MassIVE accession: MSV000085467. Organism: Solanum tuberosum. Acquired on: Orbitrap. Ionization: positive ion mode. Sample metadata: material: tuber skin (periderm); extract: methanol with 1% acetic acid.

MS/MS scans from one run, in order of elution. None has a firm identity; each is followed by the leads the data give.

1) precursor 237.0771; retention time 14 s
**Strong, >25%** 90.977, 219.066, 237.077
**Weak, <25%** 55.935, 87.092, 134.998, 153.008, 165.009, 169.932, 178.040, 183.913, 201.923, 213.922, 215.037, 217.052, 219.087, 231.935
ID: Precursor loses H2O to 219.066. Small ions: 87.092 C4H11N2+. Formula: undetermined. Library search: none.

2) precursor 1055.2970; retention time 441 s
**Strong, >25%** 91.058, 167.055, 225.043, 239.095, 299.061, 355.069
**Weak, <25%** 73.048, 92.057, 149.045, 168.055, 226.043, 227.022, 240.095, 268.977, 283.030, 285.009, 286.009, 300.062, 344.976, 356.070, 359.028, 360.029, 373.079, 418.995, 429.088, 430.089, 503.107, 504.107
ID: Reads as siloxane background ion. Confidence 0.95.

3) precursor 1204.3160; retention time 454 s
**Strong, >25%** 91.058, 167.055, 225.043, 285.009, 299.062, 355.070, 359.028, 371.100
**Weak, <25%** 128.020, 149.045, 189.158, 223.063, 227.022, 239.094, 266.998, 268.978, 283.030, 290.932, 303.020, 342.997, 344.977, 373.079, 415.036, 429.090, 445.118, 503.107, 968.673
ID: Reads as siloxane background ion. Confidence 0.95.

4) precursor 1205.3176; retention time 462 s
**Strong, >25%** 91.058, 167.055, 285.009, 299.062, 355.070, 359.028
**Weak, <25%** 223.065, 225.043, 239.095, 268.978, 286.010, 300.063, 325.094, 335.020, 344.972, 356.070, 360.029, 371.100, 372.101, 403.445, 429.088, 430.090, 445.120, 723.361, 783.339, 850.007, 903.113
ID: Reads as siloxane background ion. Confidence 0.95.

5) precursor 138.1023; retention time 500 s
**Strong, >25%** 56.050 [C3H6N+], 97.076 [C5H9N2+], 111.055, 138.102 [C7H12N3+ precursor]
**Weak, <25%** 54.035 [C3H4N+], 55.935, 58.066 [C3H8N+], 68.050 [C4H6N+], 69.045 [C3H5N2+], 70.029, 70.066 [C4H8N+], 80.050 [C5H6N+], 81.045 [C4H5N2+], 82.053, 82.066 [C5H8N+], 83.061 [C4H7N2+], 94.065 [C6H8N+], 95.061 [C5H7N2+], 96.056 [C4H6N3+], 96.081 [C6H10N+], 97.040, 98.048, 98.084, 109.076, 110.071 [C5H8N3+], 111.092 [C6H11N2+], 121.076 [C7H9N2+], 128.950
ID: Composition C7H12N3+; not identified further. Confidence 1.00.
